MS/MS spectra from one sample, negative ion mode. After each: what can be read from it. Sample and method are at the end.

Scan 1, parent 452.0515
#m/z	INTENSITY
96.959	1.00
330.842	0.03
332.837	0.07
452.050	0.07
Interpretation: Reads as inorganic or metal-containing ion. Estimated probability 0.80. Energy setting: 10.

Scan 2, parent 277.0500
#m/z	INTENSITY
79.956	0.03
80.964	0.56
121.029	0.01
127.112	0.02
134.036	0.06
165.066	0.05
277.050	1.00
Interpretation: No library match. Formula candidates: C9H13N2O6S- (score 0.64, explains 84%). The first would be C9H14N2O6S as [M-H]-. Assuming C9H13N2O6S-: fragment formulas: 165.066 C8H9N2O2-, 80.964 HO3S-. Energy setting: 20.

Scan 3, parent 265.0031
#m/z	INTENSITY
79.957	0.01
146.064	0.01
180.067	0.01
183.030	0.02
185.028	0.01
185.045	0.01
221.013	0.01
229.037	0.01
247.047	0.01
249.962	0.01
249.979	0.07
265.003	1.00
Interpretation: C8H9O8S-; most likely C8H10O8S as [M-H]-. No structure assigned. Likely class: Organic sulfuric acids and derivatives. This scan alone may not settle the call. Estimated probability 0.92. Energy setting: 10.
Peaks: m/z 183.030 C8H7O5- | m/z 185.045 C8H9O5- | m/z 221.013 C7H9O6S- | m/z 249.979 C7H6O8S-• | m/z 265.003 C8H9O8S- precursor

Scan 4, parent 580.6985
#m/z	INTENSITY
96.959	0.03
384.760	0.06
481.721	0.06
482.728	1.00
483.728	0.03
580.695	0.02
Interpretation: Reads as inorganic or metal-containing ion. This scan alone may not settle the call. Estimated probability 0.78. Energy setting: 10.

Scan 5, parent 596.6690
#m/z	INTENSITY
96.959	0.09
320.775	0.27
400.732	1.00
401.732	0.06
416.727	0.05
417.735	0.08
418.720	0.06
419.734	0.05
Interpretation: Reads as inorganic or metal-containing ion. Estimated probability 0.80. Energy setting: 30.

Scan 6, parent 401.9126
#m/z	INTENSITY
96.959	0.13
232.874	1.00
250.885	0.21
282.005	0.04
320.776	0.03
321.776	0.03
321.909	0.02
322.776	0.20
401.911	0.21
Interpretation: Reads as inorganic or metal-containing ion. Estimated probability 0.80. Energy setting: 20.

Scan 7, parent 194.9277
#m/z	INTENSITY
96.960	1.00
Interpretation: Reads as inorganic or metal-containing ion. This scan alone may not settle the call. Estimated probability 0.78. Energy setting: 20.

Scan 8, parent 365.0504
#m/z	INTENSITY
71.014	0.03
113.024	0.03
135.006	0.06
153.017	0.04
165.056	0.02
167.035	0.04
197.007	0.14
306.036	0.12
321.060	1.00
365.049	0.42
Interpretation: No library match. Formula candidates: C10H14N4O9P- (score 0.25, explains 100%). Precursor loses CO2 to 321.060. Energy setting: 25.

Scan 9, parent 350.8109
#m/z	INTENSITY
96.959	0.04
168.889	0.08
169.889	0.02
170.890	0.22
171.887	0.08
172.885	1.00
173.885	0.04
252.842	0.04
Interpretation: Reads as inorganic or metal-containing ion. This scan alone may not settle the call. Estimated probability 0.78. Energy setting: 50.

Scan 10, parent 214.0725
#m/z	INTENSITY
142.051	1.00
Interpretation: C9H12NO5-; most likely C9H13NO5 as [M-H]-. No structure assigned. Estimated probability 0.78. Energy setting: 30.
Peaks: m/z 142.051 C6H8NO3-

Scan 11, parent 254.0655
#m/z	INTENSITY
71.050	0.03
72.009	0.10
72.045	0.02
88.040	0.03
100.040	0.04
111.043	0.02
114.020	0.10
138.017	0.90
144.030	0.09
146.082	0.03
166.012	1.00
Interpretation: C9H13NNaO6-; most likely C8H13NO4 as [M-H+HCOONa]-. No structure assigned. This ion alone may not settle the call. Estimated probability 0.80. Energy setting: 40.
Peaks: m/z 72.009 C2H2NO2- | m/z 114.020 C4H4NO3- | m/z 138.017 C4H5NNaO3- | m/z 144.030 C5H6NO4- | m/z 166.012 C5H5NNaO4-

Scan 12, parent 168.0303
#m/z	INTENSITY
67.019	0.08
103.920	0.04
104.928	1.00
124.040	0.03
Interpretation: Composition C7H6NO4-; not identified further. Much of the strong signal is not assigned to this ion. Energy setting: 30.

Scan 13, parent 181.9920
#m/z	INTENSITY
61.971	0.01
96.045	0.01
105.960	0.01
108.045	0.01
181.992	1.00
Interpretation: [M-H]- of C7H5NO3S, probably Saccharin, O=C1NS(=O)(=O)c2ccccc21. Energy setting: 25.

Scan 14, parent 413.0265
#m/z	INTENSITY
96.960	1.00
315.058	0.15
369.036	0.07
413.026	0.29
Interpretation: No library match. Formula candidates: C12H18N2O8PS2- (score 0.31, explains 100%). Energy setting: 10.

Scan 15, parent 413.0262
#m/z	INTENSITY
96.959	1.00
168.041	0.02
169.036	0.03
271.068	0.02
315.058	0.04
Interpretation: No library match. Formula candidates: C12H18N2O8PS2- (score 0.25, explains 100%). Energy setting: 25.

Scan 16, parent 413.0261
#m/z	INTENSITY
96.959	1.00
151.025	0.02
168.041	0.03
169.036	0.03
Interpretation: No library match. Formula candidates: C12H18N2O8PS2- (score 0.22, explains 95%). Energy setting: 30.

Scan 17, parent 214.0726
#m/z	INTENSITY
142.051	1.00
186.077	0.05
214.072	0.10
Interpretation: C9H12NO5-; most likely C9H13NO5 as [M-H]-. No structure assigned. Estimated probability 0.78. Energy setting: 20.
Peaks: m/z 142.051 C6H8NO3- | m/z 186.077 C8H12NO4- | m/z 214.072 C9H12NO5- precursor

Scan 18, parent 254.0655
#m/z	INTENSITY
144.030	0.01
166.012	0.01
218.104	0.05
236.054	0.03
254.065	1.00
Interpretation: Ion formula probably C9H13NNaO6-. This ion alone may not settle the call. Energy setting: 10.

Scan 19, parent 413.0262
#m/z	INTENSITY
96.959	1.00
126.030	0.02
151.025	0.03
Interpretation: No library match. Formula candidates: C10H13N4O12S- (score 0.10, explains 92%). Energy setting: 50.

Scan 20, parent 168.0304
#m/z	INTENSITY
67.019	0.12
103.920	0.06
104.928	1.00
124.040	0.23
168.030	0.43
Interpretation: Composition C7H6NO4-; not identified further. Much of the strong signal is not assigned to this ion. Energy setting: 20.

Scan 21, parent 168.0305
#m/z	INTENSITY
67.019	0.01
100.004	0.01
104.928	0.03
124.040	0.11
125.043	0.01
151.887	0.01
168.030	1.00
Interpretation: [M-H]- of C7H7NO4, probably N-(2-furoyl)glycine, O=C(O)CNC(=O)c1ccco1. Estimated probability 0.76. Energy setting: 10.
Peaks: m/z 67.019 C4H3O- | m/z 100.004 C3H2NO3- | m/z 124.040 C6H6NO2- | m/z 168.030 C7H6NO4- precursor
Ranked candidates for C7H7NO4 [M-H]-: N-(2-furoyl)glycine, O=C(O)CNC(=O)c1ccco1: 76% | [2-(furan-3-yl)-2-oxoethyl]carbamic acid, O=C(O)NCC(=O)c1ccoc1: 4% | not listed: 20%

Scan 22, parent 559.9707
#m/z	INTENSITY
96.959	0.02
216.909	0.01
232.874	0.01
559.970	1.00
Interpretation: Reads as inorganic or metal-containing ion. This scan alone may not settle the call. Estimated probability 0.78. Energy setting: 10.

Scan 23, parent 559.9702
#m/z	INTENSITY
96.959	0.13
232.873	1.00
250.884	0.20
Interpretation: Reads as inorganic or metal-containing ion. Estimated probability 0.80. Energy setting: 30.

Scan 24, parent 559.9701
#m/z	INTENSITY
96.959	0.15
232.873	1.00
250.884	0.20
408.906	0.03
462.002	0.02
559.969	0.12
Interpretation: Reads as inorganic or metal-containing ion. Estimated probability 0.80. Energy setting: 25.

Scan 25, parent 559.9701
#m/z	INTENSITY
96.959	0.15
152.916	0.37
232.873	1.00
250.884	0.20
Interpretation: Reads as inorganic or metal-containing ion. This scan alone may not settle the call. Estimated probability 0.78. Energy setting: 50.

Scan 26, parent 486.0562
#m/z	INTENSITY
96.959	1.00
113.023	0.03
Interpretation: Reads as inorganic or metal-containing ion. This scan alone may not settle the call. Estimated probability 0.78. Energy setting: 30.

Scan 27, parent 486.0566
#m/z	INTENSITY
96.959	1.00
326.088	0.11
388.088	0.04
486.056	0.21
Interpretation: Reads as inorganic or metal-containing ion. This scan alone may not settle the call. Estimated probability 0.78. Energy setting: 10.

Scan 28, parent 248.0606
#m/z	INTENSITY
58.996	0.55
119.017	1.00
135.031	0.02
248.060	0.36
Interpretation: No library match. Formula candidates: C9H14NO5S- (score 0.88, explains 94%). The first would be C9H15NO5S as [M-H]-. Assuming C9H14NO5S-: main product ions: 119.017 C4H7O2S-, 58.996 C2H3S-. Precursor loses C5H7NO3 to 119.017. Energy setting: 15.

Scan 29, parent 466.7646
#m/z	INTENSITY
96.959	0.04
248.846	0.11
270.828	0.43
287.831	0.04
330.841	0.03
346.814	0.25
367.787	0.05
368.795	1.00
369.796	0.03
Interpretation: Reads as inorganic or metal-containing ion. Estimated probability 0.80. Energy setting: 20.

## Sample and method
Study organism: Homo sapiens
Data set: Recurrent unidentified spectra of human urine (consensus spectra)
